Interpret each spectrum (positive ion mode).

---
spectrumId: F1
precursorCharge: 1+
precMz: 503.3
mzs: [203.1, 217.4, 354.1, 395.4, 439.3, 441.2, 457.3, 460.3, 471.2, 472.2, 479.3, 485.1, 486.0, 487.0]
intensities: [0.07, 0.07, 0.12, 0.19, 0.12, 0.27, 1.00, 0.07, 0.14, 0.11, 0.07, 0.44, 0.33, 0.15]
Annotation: Ion formula probably C30H47O6+. This spectrum alone may not be enough to confirm it. RT = 53.9 min Collision energy 35.

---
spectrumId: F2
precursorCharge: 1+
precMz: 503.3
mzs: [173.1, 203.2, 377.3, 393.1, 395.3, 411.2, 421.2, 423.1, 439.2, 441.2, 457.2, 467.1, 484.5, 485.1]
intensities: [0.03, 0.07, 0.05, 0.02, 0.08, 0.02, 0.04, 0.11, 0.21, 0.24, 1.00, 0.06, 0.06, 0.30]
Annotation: Ion formula probably C30H47O6+. This spectrum alone may not be enough to confirm it. RT = 55.0 min Collision energy 35.

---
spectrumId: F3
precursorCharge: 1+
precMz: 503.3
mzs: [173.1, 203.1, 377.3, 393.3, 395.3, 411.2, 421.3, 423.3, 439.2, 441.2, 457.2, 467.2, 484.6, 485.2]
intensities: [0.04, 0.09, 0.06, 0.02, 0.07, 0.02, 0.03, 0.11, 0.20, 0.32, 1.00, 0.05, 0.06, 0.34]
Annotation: Ion formula probably C30H47O6+. This spectrum alone may not be enough to confirm it. RT = 55.0 min Collision energy 35.

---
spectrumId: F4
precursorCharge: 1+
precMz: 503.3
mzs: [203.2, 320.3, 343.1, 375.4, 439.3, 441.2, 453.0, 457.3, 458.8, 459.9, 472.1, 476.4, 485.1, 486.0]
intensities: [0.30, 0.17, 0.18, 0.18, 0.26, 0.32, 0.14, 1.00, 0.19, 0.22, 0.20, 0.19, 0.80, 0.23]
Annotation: Ion formula probably C30H47O6+. This spectrum alone may not be enough to confirm it. RT = 53.8 min Collision energy 35.

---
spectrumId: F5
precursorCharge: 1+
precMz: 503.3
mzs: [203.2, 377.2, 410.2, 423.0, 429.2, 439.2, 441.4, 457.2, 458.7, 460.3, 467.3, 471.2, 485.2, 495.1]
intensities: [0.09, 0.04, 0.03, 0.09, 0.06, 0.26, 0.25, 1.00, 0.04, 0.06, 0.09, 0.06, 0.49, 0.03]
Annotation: Ion formula probably C30H47O6+. This spectrum alone may not be enough to confirm it. RT = 55.4 min Collision energy 35.

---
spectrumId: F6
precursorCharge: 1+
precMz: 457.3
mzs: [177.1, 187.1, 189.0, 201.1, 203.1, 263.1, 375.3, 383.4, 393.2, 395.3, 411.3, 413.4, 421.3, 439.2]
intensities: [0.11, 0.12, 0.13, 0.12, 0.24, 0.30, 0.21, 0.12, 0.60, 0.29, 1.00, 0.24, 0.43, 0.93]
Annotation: Ion formula probably C29H45O4+. This spectrum alone may not be enough to confirm it. RT = 52.9 min Collision energy 35.

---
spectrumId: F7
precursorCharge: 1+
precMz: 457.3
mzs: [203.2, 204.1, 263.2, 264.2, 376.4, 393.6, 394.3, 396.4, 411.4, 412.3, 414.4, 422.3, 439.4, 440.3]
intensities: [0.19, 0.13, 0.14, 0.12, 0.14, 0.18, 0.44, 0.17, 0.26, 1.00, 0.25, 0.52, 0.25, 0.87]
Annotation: Ion formula probably C29H45O4+. This spectrum alone may not be enough to confirm it. RT = 53.1 min Collision energy 35.

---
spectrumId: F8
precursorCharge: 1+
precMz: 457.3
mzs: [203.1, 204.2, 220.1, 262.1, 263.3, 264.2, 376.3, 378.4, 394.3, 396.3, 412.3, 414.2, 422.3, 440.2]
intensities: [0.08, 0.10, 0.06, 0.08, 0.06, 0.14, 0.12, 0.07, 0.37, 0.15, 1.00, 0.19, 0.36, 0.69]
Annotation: Ion formula probably C29H45O4+. This spectrum alone may not be enough to confirm it. RT = 53.7 min Collision energy 35.

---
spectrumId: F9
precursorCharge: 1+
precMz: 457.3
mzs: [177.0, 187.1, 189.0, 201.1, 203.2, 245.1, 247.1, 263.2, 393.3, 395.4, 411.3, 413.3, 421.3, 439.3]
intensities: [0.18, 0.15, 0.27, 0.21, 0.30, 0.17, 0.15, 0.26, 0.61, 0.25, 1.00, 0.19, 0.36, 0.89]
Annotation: Ion formula probably C29H45O4+. This spectrum alone may not be enough to confirm it. RT = 54.7 min Collision energy 35.

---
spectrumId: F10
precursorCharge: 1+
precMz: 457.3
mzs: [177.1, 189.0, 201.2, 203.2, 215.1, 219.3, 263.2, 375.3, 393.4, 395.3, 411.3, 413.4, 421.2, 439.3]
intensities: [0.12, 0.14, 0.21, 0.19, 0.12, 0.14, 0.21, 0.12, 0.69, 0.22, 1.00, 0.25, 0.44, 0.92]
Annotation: Ion formula probably C29H45O4+. This spectrum alone may not be enough to confirm it. RT = 53.9 min Collision energy 35.

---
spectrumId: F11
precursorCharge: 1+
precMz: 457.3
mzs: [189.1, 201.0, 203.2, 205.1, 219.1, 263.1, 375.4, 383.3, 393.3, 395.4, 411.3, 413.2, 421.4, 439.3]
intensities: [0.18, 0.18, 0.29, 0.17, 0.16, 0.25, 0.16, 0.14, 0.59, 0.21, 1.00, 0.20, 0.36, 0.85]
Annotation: Ion formula probably C29H45O4+. This spectrum alone may not be enough to confirm it. RT = 55.6 min Collision energy 35.

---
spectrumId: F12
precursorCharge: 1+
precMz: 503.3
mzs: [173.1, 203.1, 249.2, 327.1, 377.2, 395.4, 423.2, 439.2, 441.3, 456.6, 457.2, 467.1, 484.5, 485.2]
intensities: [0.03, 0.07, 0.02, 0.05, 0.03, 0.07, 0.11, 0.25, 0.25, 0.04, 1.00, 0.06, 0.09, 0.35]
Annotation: Ion formula probably C30H47O6+. This spectrum alone may not be enough to confirm it. RT = 54.6 min Collision energy 35.

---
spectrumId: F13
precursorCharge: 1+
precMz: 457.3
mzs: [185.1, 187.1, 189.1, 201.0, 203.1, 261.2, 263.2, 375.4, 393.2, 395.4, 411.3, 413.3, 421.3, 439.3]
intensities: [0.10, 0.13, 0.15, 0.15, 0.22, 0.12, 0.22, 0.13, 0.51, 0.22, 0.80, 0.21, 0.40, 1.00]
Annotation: Ion formula probably C29H45O4+. This spectrum alone may not be enough to confirm it. RT = 55.1 min Collision energy 35.

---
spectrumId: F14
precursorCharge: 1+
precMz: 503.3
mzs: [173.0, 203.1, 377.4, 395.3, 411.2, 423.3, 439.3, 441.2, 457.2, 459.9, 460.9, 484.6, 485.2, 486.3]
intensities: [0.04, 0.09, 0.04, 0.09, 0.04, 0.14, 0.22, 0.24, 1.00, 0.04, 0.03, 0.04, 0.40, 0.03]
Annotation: Ion formula probably C30H47O6+. This spectrum alone may not be enough to confirm it. RT = 52.8 min Collision energy 35.

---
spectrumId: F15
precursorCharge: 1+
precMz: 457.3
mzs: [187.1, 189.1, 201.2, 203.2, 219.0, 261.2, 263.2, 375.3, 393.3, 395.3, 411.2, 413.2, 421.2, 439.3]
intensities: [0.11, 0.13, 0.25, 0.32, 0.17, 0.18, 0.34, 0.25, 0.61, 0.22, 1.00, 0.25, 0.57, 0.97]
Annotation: Ion formula probably C29H45O4+. This spectrum alone may not be enough to confirm it. RT = 53.2 min Collision energy 35.

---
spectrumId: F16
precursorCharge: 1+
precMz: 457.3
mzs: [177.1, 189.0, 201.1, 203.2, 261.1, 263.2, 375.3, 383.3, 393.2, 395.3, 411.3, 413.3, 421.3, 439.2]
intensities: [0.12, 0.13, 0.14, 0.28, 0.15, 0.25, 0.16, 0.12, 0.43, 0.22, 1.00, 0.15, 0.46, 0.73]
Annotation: Ion formula probably C29H45O4+. This spectrum alone may not be enough to confirm it. RT = 54.6 min Collision energy 35.

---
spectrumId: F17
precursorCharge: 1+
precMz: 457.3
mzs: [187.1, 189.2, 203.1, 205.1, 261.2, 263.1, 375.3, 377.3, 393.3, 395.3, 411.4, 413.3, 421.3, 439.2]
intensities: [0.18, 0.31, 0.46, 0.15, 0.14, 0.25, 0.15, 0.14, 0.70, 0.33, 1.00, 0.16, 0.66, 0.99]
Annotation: Ion formula probably C29H45O4+. This spectrum alone may not be enough to confirm it. RT = 55.2 min Collision energy 35.

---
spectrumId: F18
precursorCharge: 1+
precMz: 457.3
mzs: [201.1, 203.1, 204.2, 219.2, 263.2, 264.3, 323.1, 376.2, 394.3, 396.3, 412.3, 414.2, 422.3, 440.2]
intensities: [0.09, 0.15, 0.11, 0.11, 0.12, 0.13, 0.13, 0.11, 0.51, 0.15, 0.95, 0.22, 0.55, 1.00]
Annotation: Ion formula probably C29H45O4+. This spectrum alone may not be enough to confirm it. RT = 53.6 min Collision energy 35.

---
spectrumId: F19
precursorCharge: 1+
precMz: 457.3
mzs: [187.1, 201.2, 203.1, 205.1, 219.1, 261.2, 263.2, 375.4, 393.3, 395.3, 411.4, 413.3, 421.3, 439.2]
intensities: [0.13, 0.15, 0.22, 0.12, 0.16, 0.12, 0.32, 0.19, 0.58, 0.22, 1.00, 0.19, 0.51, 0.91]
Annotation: Ion formula probably C29H45O4+. This spectrum alone may not be enough to confirm it. RT = 52.8 min Collision energy 35.

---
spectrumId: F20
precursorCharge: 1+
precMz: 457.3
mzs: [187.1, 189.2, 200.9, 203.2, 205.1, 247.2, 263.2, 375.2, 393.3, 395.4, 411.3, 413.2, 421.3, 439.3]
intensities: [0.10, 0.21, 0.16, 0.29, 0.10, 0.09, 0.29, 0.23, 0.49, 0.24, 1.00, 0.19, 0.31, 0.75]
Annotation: Ion formula probably C29H45O4+. This spectrum alone may not be enough to confirm it. RT = 53.3 min Collision energy 35.

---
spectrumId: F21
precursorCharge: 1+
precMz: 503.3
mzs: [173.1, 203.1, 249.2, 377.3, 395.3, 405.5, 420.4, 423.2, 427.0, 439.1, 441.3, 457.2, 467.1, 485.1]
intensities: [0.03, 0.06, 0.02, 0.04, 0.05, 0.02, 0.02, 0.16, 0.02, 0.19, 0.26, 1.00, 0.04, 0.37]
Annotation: Ion formula probably C30H47O6+. This spectrum alone may not be enough to confirm it. RT = 55.5 min Collision energy 35.

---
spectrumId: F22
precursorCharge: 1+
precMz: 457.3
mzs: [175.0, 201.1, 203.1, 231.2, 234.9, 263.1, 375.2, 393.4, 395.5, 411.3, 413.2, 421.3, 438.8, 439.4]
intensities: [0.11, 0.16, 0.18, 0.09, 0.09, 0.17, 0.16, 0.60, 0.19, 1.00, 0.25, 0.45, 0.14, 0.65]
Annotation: Ion formula probably C29H45O4+. This spectrum alone may not be enough to confirm it. RT = 53.8 min Collision energy 35.

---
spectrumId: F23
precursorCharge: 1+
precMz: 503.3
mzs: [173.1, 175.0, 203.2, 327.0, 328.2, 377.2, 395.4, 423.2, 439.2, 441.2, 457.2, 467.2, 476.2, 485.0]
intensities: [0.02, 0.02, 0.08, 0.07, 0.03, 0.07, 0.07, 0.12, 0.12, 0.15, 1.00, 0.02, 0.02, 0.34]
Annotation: Ion formula probably C30H47O6+. This spectrum alone may not be enough to confirm it. RT = 53.2 min Collision energy 35.

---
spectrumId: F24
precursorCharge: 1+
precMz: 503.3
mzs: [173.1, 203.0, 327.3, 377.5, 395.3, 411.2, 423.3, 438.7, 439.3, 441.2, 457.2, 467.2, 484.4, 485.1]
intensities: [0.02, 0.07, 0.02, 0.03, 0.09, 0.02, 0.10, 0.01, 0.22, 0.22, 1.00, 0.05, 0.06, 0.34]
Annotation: Ion formula probably C30H47O6+. This spectrum alone may not be enough to confirm it. RT = 54.6 min Collision energy 35.

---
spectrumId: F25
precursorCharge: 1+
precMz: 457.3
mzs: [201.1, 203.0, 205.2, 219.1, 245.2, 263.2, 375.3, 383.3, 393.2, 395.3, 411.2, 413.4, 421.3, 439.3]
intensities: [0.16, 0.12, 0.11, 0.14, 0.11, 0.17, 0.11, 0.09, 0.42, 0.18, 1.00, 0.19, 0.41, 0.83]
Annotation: Ion formula probably C29H45O4+. This spectrum alone may not be enough to confirm it. RT = 53.8 min Collision energy 35.

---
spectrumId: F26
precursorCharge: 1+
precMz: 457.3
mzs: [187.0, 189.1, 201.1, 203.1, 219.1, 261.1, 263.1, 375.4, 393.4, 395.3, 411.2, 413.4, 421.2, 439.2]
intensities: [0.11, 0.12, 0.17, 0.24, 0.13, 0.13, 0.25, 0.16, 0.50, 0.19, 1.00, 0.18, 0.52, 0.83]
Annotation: Ion formula probably C29H45O4+. This spectrum alone may not be enough to confirm it. RT = 53.4 min Collision energy 35.

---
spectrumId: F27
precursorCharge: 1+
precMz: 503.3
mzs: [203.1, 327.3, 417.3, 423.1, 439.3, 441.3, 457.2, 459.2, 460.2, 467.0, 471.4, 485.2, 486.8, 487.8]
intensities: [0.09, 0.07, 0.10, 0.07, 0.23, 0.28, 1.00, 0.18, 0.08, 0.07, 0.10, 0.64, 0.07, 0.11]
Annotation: Ion formula probably C30H47O6+. This spectrum alone may not be enough to confirm it. RT = 54.5 min Collision energy 35.

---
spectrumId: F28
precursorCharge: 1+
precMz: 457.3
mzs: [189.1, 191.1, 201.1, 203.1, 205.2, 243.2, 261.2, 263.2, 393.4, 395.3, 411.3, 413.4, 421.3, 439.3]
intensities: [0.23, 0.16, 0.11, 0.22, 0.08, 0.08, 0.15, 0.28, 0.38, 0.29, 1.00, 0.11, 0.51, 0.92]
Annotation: Ion formula probably C29H45O4+. This spectrum alone may not be enough to confirm it. RT = 52.8 min Collision energy 35.

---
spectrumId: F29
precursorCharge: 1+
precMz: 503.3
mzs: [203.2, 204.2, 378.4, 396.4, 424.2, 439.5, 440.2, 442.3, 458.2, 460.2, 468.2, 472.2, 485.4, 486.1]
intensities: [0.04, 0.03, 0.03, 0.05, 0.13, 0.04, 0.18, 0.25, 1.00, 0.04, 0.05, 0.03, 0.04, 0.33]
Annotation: Ion formula probably C30H47O6+. This spectrum alone may not be enough to confirm it. RT = 54.7 min Collision energy 35.

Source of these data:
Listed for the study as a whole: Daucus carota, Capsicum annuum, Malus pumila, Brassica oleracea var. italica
MS platform: LTQ-FT (Thermo Fisher Scientific)
Sample metadata: organism: Spinacia oleracea; tissue: shoot; isolate: KDRI2022_SE62_KP013
Study: LC-MS analysis of 15 vegetables and fruits
Repository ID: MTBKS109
